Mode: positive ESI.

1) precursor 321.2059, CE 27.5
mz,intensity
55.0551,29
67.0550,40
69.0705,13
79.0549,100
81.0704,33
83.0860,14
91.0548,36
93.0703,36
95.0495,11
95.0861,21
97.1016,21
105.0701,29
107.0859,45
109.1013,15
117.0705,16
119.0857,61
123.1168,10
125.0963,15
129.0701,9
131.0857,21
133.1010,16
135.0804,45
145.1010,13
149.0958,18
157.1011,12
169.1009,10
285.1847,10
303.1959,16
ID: Ion C19H29O4+, likely [M+H]+ of C19H28O4; structure open. (p = 0.84).
Annotated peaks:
- m/z 55.0551 C4H7+
- m/z 67.0550 C5H7+
- m/z 69.0705 C5H9+
- m/z 79.0549 C6H7+
- m/z 81.0704 C6H9+
- m/z 83.0860 C6H11+
- m/z 91.0548 C7H7+
- m/z 93.0703 C7H9+
- m/z 95.0495 C6H7O+
- m/z 95.0861 C7H11+
- m/z 97.1016 C7H13+
- m/z 105.0701 C8H9+
- m/z 107.0859 C8H11+
- m/z 109.1013 C8H13+
- m/z 117.0705 C9H9+
- m/z 119.0857 C9H11+
- m/z 123.1168 C9H15+
- m/z 125.0963 C8H13O+
- m/z 129.0701 C10H9+
- m/z 131.0857 C10H11+
- m/z 133.1010 C10H13+
- m/z 135.0804 C9H11O+
- m/z 145.1010 C11H13+
- m/z 149.0958 C10H13O+
- m/z 157.1011 C12H13+
- m/z 169.1009 C13H13+
- m/z 285.1847 C19H25O2+ (2 H2O lost)
- m/z 303.1959 C19H27O3+ (H2O lost)
Possible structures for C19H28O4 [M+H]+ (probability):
- 3-HYDROXY-4-(SUCCIN-2-YL)-CARYOLANE delta-LACTONE, CC12CCC3C(CC3(C)C)C3(C1)OC(=O)CC(C(=O)O)C3CC2 0.22
- none of these 0.78

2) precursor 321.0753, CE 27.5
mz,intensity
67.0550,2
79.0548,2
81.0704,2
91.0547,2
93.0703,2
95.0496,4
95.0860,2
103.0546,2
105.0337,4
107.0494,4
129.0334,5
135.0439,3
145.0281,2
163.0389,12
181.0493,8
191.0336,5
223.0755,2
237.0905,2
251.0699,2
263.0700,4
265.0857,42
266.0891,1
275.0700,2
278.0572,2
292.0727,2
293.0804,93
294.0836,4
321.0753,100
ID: Ion C19H13O5+, likely [M+H]+ of C19H12O5; structure open. (p = 0.84).
Annotated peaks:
- m/z 105.0337 C7H5O+
- m/z 129.0334 C9H5O+
- m/z 163.0389 C9H7O3+
- m/z 191.0336 C10H7O4+
- m/z 265.0857 C17H13O3+ (C2O2 lost)
- m/z 293.0804 C18H13O4+ (CO lost)
- m/z 321.0753 C19H13O5+ (precursor)
Possible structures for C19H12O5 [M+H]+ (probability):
- O=c1cc(-c2ccccc2)oc2c3c(cc(O)c12)OC1OC=CC31 (in silico) 0.05
- 8-(furan-3-yl)-5,7-dihydroxy-2-phenylchromen-4-one, O=c1cc(-c2ccccc2)oc2c(-c3ccoc3)c(O)cc(O)c12 0.05
- none of these 0.90

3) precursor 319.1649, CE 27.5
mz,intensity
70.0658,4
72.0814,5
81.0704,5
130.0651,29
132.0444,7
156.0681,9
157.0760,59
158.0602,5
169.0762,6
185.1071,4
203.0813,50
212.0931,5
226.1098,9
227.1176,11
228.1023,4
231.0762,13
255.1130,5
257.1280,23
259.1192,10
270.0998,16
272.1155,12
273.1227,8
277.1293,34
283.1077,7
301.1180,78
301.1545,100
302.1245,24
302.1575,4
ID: Ion C17H23N2O4+, likely [M+H]+ of C17H22N2O4; structure open. (p = 0.73).
Annotated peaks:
- m/z 70.0658 C4H8N+
- m/z 72.0814 C4H10N+
- m/z 81.0704 C6H9+
- m/z 130.0651 C9H8N+
- m/z 132.0444 C8H6NO+
- m/z 157.0760 C10H9N2+
- m/z 158.0602 C10H8NO+
- m/z 169.0762 C11H9N2+
- m/z 185.1071 C12H13N2+
- m/z 203.0813 C11H11N2O2+
- m/z 212.0931 C10H14NO4+
- m/z 227.1176 C14H15N2O+ (C3H8O3 lost)
- m/z 231.0762 C12H11N2O3+ (C5H12O lost)
- m/z 255.1130 C15H15N2O2+ (C2H8O2 lost)
- m/z 257.1280 C15H17N2O2+ (C2H6O2 lost)
- m/z 272.1155 C15H16N2O3+•
- m/z 301.1545 C17H21N2O3+ (H2O lost)

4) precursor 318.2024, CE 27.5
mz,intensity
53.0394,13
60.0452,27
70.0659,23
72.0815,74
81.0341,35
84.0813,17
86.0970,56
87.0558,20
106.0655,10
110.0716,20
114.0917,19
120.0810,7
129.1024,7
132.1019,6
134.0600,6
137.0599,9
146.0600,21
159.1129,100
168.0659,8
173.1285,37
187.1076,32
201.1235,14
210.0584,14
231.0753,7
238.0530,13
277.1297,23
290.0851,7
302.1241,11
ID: [M+H]+ of C14H27N3O5; a weak lead is Ser-Val-Leu, CC(C)CC(NC(=O)C(NC(=O)C(N)CO)C(C)C)C(=O)O or something close to it. (p = 0.51).
Annotated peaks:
- m/z 53.0394 C4H5+
- m/z 60.0452 C2H6NO+
- m/z 70.0659 C4H8N+
- m/z 72.0815 C4H10N+
- m/z 81.0341 C5H5O+
- m/z 84.0813 C5H10N+
- m/z 86.0970 C5H12N+
- m/z 87.0558 C3H7N2O+
- m/z 106.0655 C7H8N+
- m/z 110.0716 C5H8N3+
- m/z 114.0917 C6H12NO+
- m/z 120.0810 C8H10N+
- m/z 129.1024 C6H13N2O+
- m/z 132.1019 C6H14NO2+
- m/z 134.0600 C8H8NO+
- m/z 137.0599 C8H9O2+
- m/z 146.0600 C9H8NO+
- m/z 159.1129 C7H15N2O2+
- m/z 168.0659 C8H10NO3+
- m/z 173.1285 C8H17N2O2+
- m/z 187.1076 C8H15N2O3+
- m/z 201.1235 C9H17N2O3+
Possible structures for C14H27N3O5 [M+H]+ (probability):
- Ser-Val-Ile, CCC(C)C(NC(=O)C(NC(=O)C(N)CO)C(C)C)C(=O)O 0.20
- Ser-Val-Leu, CC(C)CC(NC(=O)C(NC(=O)C(N)CO)C(C)C)C(=O)O 0.15
- Ser-Leu-Val, CC(C)CC(NC(=O)C(N)CO)C(=O)NC(C(=O)O)C(C)C 0.07
- none of these 0.58

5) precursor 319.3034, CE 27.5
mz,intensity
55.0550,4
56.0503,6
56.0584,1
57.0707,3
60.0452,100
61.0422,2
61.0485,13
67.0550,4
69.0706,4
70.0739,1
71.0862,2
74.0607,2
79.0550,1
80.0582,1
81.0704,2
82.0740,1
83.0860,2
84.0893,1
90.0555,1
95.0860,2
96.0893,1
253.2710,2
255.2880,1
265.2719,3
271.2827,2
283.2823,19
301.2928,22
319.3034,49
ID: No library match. No confident formula. Mass differences fit H2O to 301.2928, 2 H2O to 283.2823.

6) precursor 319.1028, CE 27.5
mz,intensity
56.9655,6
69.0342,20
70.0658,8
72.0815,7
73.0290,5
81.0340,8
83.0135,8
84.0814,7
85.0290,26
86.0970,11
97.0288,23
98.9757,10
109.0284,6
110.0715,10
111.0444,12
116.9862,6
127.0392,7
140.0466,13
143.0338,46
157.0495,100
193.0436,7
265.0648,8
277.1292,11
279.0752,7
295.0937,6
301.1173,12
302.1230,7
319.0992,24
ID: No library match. No confident formula. Mass differences fit C6H10O5 to 157.0495. By mass alone: 157.0495 C7H9O4+, 143.0338 C6H7O4+, 127.0392 C6H7O3+, 111.0444 C6H7O2+, 110.0715 C5H8N3+, 109.0284 C6H5O2+, 97.0288 C5H5O2+, 86.0970 C5H12N+, 85.0290 C4H5O2+, 84.0814 C5H10N+, 81.0340 C5H5O+, 73.0290 C3H5O2+.

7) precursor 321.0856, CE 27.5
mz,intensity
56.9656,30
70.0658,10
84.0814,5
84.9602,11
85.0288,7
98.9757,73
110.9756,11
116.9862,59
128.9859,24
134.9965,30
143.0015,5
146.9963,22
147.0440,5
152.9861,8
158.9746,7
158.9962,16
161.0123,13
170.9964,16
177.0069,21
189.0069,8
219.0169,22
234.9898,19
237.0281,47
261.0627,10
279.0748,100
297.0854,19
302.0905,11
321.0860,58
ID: Likely calcium adduct ion: CaC11H21O8+. (p = 0.61).

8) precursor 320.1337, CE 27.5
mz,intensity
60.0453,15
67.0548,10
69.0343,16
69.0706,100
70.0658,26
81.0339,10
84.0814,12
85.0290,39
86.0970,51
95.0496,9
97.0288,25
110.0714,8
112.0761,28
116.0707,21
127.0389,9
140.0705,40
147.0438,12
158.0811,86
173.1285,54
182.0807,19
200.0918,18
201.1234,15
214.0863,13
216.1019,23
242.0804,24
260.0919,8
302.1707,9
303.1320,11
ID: Ion C13H22NO8+, likely [M+H]+ of C13H21NO8; structure open. (p = 0.83).
Annotated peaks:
- m/z 60.0453 C2H6NO+
- m/z 67.0548 C5H7+
- m/z 69.0343 C4H5O+
- m/z 69.0706 C5H9+
- m/z 70.0658 C4H8N+
- m/z 81.0339 C5H5O+
- m/z 84.0814 C5H10N+
- m/z 85.0290 C4H5O2+
- m/z 86.0970 C5H12N+
- m/z 95.0496 C6H7O+
- m/z 97.0288 C5H5O2+
- m/z 112.0761 C6H10NO+
- m/z 116.0707 C5H10NO2+
- m/z 127.0389 C6H7O3+
- m/z 140.0705 C7H10NO2+
- m/z 147.0438 C9H7O2+
- m/z 158.0811 C7H12NO3+
- m/z 182.0807 C9H12NO3+
- m/z 200.0918 C9H14NO4+
- m/z 303.1320 C13H21NO7+•

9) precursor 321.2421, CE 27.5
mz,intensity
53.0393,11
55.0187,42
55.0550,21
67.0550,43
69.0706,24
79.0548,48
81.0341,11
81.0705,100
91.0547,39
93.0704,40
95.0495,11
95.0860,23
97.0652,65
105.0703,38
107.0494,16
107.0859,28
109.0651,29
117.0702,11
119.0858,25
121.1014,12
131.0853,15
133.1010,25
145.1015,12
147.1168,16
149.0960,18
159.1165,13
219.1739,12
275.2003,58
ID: A weak lead: FA 18:4;O ethyl ester, C20H32O3, [M+H]+. (p = 0.66).
Annotated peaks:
- m/z 53.0393 C4H5+
- m/z 55.0187 C3H3O+
- m/z 55.0550 C4H7+
- m/z 67.0550 C5H7+
- m/z 69.0706 C5H9+
- m/z 79.0548 C6H7+
- m/z 81.0341 C5H5O+
- m/z 81.0705 C6H9+
- m/z 91.0547 C7H7+
- m/z 93.0704 C7H9+
- m/z 95.0495 C6H7O+
- m/z 95.0860 C7H11+
- m/z 97.0652 C6H9O+
- m/z 105.0703 C8H9+
- m/z 107.0494 C7H7O+
- m/z 107.0859 C8H11+
- m/z 109.0651 C7H9O+
- m/z 117.0702 C9H9+
- m/z 119.0858 C9H11+
- m/z 121.1014 C9H13+
- m/z 131.0853 C10H11+
- m/z 133.1010 C10H13+
- m/z 145.1015 C11H13+
- m/z 147.1168 C11H15+
- m/z 149.0960 C10H13O+
- m/z 159.1165 C12H15+
- m/z 219.1739 C15H23O+
- m/z 275.2003 C18H27O2+ (C2H6O lost)

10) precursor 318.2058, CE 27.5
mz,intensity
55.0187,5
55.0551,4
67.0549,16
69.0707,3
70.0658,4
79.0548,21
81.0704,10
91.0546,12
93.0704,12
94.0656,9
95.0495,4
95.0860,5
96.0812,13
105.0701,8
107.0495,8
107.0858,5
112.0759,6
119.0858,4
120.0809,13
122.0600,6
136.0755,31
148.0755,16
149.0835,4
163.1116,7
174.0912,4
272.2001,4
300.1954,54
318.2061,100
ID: The ion is C19H28NO3+. (p = 1.00).
Annotated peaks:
- m/z 55.0187 C3H3O+
- m/z 55.0551 C4H7+
- m/z 67.0549 C5H7+
- m/z 69.0707 C5H9+
- m/z 70.0658 C4H8N+
- m/z 79.0548 C6H7+
- m/z 81.0704 C6H9+
- m/z 91.0546 C7H7+
- m/z 93.0704 C7H9+
- m/z 94.0656 C6H8N+
- m/z 95.0495 C6H7O+
- m/z 95.0860 C7H11+
- m/z 96.0812 C6H10N+
- m/z 105.0701 C8H9+
- m/z 107.0495 C7H7O+
- m/z 107.0858 C8H11+
- m/z 112.0759 C6H10NO+
- m/z 119.0858 C9H11+
- m/z 120.0809 C8H10N+
- m/z 122.0600 C7H8NO+
- m/z 136.0755 C8H10NO+
- m/z 148.0755 C9H10NO+
- m/z 163.1116 C11H15O+
- m/z 174.0912 C11H12NO+
- m/z 318.2061 C19H28NO3+ (precursor)

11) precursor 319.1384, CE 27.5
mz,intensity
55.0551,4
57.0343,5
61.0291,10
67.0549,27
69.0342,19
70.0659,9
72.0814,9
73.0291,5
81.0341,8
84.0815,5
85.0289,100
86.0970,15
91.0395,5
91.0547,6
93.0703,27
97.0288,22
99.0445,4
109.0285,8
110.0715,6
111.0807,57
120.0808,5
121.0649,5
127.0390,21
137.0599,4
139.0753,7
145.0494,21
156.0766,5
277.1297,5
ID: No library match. No confident formula. By mass alone: 127.0390 C6H7O3+, 121.0649 C8H9O+, 120.0808 C8H10N+, 111.0807 C7H11O+, 110.0715 C5H8N3+, 109.0285 C6H5O2+, 97.0288 C5H5O2+, 93.0703 C7H9+, 91.0547 C7H7+, 86.0970 C5H12N+, 85.0289 C4H5O2+, 81.0341 C5H5O+.

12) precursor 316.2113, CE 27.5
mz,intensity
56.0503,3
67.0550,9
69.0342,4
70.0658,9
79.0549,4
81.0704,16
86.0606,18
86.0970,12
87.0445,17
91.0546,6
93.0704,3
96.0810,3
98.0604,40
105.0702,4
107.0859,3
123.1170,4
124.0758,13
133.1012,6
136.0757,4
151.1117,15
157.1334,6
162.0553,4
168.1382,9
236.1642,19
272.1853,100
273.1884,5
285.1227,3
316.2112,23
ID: Best ion formula, uncertain: C16H30NO5+. (p = 0.78).
Annotated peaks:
- m/z 67.0550 C5H7+
- m/z 69.0342 C4H5O+
- m/z 70.0658 C4H8N+
- m/z 79.0549 C6H7+
- m/z 81.0704 C6H9+
- m/z 86.0606 C4H8NO+
- m/z 86.0970 C5H12N+
- m/z 87.0445 C4H7O2+
- m/z 91.0546 C7H7+
- m/z 98.0604 C5H8NO+
- m/z 105.0702 C8H9+
- m/z 123.1170 C9H15+
- m/z 124.0758 C7H10NO+
- m/z 133.1012 C10H13+
- m/z 136.0757 C8H10NO+
- m/z 151.1117 C10H15O+
- m/z 168.1382 C10H18NO+
- m/z 236.1642 C14H22NO2+ (C2H8O3 lost)
- m/z 272.1853 C14H26NO4+ (C2H4O lost)
- m/z 316.2112 C16H30NO5+ (precursor)

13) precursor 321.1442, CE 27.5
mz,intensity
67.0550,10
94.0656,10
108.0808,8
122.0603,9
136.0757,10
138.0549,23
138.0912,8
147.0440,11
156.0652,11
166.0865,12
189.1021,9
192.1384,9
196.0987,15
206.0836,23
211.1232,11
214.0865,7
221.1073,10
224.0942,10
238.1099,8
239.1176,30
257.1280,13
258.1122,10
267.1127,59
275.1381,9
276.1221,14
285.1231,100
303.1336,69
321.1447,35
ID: [M+H]+ of C16H20N2O5; a weak lead is Cc1ncc(CO)c(Cc2nc(C)c(O)c(CO)c2CO)c1O or something close to it. Likely class: Pyridines and derivatives. (p = 0.51).
Annotated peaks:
- m/z 67.0550 C5H7+
- m/z 94.0656 C6H8N+
- m/z 108.0808 C7H10N+
- m/z 122.0603 C7H8NO+
- m/z 136.0757 C8H10NO+
- m/z 138.0549 C7H8NO2+
- m/z 138.0912 C8H12NO+
- m/z 147.0440 C9H7O2+
- m/z 156.0652 C7H10NO3+
- m/z 166.0865 C9H12NO2+
- m/z 189.1021 C11H13N2O+
- m/z 192.1384 C12H18NO+
- m/z 206.0836 C14H10N2+•
- m/z 211.1232 C14H15N2+
- m/z 214.0865 C13H12NO2+
- m/z 221.1073 C15H13N2+
- m/z 224.0942 C14H12N2O+•
- m/z 239.1176 C15H15N2O+ (CH6O4 lost)
- m/z 257.1280 C15H17N2O2+ (CH2O2 + H2O lost)
- m/z 258.1122 C15H16NO3+ (CH5NO2 lost)
- m/z 267.1127 C16H15N2O2+ (3 H2O lost)
- m/z 285.1231 C16H17N2O3+ (2 H2O lost)
- m/z 303.1336 C16H19N2O4+ (H2O lost)
- m/z 321.1447 C16H21N2O5+ (precursor)
Possible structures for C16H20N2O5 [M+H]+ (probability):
- Cc1ncc(CO)c(Cc2nc(C)c(O)c(CO)c2CO)c1O 0.32
- Cc1ncc(CO)c(CO)c1Oc1c(C)ncc(CO)c1CO 0.05
- Cc1ncc(Cc2nc(C)c(O)c(CO)c2CO)c(CO)c1O 0.04
- none of these 0.59

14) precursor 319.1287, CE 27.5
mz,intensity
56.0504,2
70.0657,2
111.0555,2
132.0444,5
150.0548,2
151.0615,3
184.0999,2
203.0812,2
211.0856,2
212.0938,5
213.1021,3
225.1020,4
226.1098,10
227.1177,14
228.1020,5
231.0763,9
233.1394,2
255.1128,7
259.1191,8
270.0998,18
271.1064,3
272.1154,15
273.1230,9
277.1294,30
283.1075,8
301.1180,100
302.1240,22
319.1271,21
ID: Ion C16H19N2O5+, likely [M+H]+ of C16H18N2O5; structure open. (p = 0.78).
Annotated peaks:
- m/z 132.0444 C8H6NO+
- m/z 225.1020 C14H13N2O+ (C2H6O4 lost)
- m/z 226.1098 C14H14N2O+•
- m/z 227.1177 C14H15N2O+ (C2H4O4 lost)
- m/z 228.1020 C14H14NO2+ (C2H5NO3 lost)
- m/z 231.0763 C12H11N2O3+ (C4H8O2 lost)
- m/z 255.1128 C15H15N2O2+ (CH2O2 + H2O lost)
- m/z 270.0998 C15H14N2O3+•
- m/z 272.1154 C15H16N2O3+•
- m/z 273.1230 C15H17N2O3+ (CH2O2 lost)
- m/z 283.1075 C16H15N2O3+ (2 H2O lost)
- m/z 301.1180 C16H17N2O4+ (H2O lost)
- m/z 319.1271 C16H19N2O5+ (precursor)

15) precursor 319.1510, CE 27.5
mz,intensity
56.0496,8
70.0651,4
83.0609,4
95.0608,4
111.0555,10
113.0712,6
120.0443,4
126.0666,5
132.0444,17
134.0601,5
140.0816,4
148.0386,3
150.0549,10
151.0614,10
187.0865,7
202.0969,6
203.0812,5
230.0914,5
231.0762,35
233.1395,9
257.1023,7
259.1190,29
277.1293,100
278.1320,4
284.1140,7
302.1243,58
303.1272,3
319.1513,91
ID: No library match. No confident formula. Mass differences fit NH3 to 302.1243. By mass alone: 151.0614 C6H7N4O+, 132.0444 C8H6NO+, 113.0712 C5H9N2O+, 111.0555 C5H7N2O+, 56.0496 C3H6N+.

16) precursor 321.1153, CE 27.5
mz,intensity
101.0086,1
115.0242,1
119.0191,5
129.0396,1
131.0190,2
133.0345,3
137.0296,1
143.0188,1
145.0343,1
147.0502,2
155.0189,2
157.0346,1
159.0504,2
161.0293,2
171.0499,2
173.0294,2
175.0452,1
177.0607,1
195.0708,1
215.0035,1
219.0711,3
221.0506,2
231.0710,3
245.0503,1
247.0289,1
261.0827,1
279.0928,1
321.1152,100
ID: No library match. No confident formula.

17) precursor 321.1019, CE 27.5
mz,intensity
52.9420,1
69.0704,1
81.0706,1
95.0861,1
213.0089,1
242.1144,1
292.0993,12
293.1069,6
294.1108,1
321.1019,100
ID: Best ion formula, uncertain: C22H13N2O+. (p = 0.60).
Annotated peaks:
- m/z 292.0993 C21H12N2+•
- m/z 321.1019 C22H13N2O+ (precursor)
Possible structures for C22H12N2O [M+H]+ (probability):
- O=c1c2cccc3cccc(c32)c2nc3cccc4cccc(c43)n12 0.22
- O=c1c2cccc3cccc(c32)c2nc3cc4ccccc4cc3n12 0.06
- C=c1c2ccccc2n2c3ccccc3c(=O)c3cc(C#N)cc1c32 0.04
- none of these 0.68

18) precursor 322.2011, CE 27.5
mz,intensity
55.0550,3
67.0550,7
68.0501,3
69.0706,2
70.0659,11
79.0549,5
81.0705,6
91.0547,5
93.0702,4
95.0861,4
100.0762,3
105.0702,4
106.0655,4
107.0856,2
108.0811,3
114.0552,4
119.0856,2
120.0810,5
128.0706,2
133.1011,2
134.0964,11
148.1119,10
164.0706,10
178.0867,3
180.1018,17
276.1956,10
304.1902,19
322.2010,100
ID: The ion is C18H28NO4+. (p = 1.00).
Annotated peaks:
- m/z 55.0550 C4H7+
- m/z 67.0550 C5H7+
- m/z 68.0501 C4H6N+
- m/z 69.0706 C5H9+
- m/z 70.0659 C4H8N+
- m/z 79.0549 C6H7+
- m/z 81.0705 C6H9+
- m/z 91.0547 C7H7+
- m/z 93.0702 C7H9+
- m/z 95.0861 C7H11+
- m/z 100.0762 C5H10NO+
- m/z 105.0702 C8H9+
- m/z 106.0655 C7H8N+
- m/z 107.0856 C8H11+
- m/z 108.0811 C7H10N+
- m/z 114.0552 C5H8NO2+
- m/z 119.0856 C9H11+
- m/z 120.0810 C8H10N+
- m/z 128.0706 C6H10NO2+
- m/z 133.1011 C10H13+
- m/z 134.0964 C9H12N+
- m/z 148.1119 C10H14N+
- m/z 164.0706 C9H10NO2+
- m/z 178.0867 C10H12NO2+
- m/z 180.1018 C10H14NO2+
- m/z 276.1956 C17H26NO2+ (CH2O2 lost)
- m/z 322.2010 C18H28NO4+ (precursor)

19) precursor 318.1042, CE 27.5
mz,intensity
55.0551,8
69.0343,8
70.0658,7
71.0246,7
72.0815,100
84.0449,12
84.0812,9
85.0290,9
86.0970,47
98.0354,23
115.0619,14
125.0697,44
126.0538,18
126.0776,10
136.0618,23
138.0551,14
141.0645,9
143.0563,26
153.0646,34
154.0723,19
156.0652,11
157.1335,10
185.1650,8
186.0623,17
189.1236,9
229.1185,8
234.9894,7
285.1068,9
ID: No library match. No confident formula. Mass differences fit C5H8O4 to 186.0623. By mass alone: 136.0618 C5H6N5+, 98.0354 C3H4N3O+, 86.0970 C5H12N+, 85.0290 C4H5O2+, 84.0812 C5H10N+, 84.0449 C4H6NO+, 71.0246 C2H3N2O+.

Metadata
Source given for the study: Passiflora edulis
MS platform: Q Exactive
Dataset: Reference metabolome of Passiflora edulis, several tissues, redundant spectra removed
